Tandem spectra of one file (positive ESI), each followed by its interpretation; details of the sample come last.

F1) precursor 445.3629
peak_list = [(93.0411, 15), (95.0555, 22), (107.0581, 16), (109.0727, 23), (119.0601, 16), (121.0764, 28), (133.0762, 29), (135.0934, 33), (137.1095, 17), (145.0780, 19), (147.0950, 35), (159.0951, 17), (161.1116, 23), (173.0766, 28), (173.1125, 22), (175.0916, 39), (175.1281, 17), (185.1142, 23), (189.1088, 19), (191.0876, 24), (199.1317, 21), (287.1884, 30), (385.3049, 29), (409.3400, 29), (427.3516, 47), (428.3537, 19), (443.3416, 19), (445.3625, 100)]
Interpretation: Neutral losses: H2O to 427.3516, 2 H2O to 409.3400. By mass alone: 133.0762 C8H9N2+, 121.0764 C7H9N2+, 119.0601 C7H7N2+. No confident formula. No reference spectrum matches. Retention 332 s.

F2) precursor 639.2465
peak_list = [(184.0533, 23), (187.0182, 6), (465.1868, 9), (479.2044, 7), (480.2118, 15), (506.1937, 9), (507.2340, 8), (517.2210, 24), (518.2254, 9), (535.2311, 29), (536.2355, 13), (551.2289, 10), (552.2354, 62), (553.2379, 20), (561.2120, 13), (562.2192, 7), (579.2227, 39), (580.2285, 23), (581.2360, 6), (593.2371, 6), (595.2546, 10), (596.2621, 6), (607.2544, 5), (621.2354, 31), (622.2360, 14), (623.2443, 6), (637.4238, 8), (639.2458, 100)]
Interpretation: C35H35N4O8+; most likely C35H34N4O8 as [M+H]+. No structure assigned. Retention 333 s.

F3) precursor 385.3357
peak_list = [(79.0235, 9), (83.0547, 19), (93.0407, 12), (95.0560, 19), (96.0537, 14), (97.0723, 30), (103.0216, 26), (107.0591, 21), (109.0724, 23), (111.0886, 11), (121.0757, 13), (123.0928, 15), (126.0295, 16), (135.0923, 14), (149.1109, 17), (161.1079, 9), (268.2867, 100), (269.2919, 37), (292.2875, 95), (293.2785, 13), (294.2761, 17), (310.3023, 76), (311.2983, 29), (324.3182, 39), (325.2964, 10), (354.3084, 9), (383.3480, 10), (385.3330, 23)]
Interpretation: Neutral losses: C2H5NO2 to 310.3023. By mass alone: 121.0757 C7H9N2+. No confident formula. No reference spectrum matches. Retention 334 s.

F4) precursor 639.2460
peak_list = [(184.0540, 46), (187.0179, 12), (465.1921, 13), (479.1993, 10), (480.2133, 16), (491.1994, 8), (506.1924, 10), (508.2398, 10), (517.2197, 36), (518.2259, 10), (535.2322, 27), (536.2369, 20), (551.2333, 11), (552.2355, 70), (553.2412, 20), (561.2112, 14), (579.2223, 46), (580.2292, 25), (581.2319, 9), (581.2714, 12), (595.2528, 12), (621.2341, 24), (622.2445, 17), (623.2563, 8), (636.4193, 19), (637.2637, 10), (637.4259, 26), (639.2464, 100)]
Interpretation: C35H35N4O8+; most likely C35H34N4O8 as [M+H]+. No structure assigned. Retention 336 s.

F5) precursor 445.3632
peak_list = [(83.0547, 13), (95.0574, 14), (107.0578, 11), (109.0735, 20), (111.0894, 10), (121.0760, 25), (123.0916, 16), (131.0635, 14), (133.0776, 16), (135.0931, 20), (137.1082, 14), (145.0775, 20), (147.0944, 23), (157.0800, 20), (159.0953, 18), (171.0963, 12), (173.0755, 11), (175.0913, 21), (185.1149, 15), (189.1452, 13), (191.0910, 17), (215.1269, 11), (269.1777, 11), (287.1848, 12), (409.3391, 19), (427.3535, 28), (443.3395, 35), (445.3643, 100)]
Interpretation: By mass alone: 123.0916 C7H11N2+, 121.0760 C7H9N2+. No confident formula. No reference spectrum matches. Retention 336 s.

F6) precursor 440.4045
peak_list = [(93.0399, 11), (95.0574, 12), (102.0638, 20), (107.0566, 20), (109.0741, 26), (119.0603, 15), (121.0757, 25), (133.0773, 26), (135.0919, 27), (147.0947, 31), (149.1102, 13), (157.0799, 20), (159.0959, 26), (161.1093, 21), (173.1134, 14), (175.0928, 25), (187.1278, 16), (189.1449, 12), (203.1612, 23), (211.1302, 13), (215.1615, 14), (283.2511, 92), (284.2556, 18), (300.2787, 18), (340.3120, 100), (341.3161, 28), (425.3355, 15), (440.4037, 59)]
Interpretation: By mass alone: 135.0919 C8H11N2+, 121.0757 C7H9N2+, 119.0603 C7H7N2+. No confident formula. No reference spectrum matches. Retention 338 s.

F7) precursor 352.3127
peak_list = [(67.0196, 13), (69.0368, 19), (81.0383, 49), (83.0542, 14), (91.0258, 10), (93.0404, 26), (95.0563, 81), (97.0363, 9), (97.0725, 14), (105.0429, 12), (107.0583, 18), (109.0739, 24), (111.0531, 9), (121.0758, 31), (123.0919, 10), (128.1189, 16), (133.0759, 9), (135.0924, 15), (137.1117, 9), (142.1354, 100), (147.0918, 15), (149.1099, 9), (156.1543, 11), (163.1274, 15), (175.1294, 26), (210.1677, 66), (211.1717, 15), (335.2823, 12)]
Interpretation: By mass alone: 147.0918 C9H11N2+, 133.0759 C8H9N2+, 123.0919 C7H11N2+, 121.0758 C7H9N2+. No confident formula. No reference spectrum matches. Retention 346 s.

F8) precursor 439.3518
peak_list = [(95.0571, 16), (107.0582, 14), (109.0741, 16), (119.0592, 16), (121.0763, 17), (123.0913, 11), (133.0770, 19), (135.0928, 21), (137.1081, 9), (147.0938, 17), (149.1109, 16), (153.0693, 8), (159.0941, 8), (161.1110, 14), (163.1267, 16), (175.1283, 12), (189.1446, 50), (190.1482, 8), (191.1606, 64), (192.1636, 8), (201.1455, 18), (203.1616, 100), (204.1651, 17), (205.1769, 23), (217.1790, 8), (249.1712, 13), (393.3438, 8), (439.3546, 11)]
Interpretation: By mass alone: 123.0913 C7H11N2+, 121.0763 C7H9N2+. No confident formula. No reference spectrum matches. Retention 352 s.

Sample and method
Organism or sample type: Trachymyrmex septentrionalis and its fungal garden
MS platform: impact HD
Sample: latitude and longitude as deposited: 35.86 N, 78.76 W; material: fungus garden; extract: dichloromethane:methanol 2:1
Project: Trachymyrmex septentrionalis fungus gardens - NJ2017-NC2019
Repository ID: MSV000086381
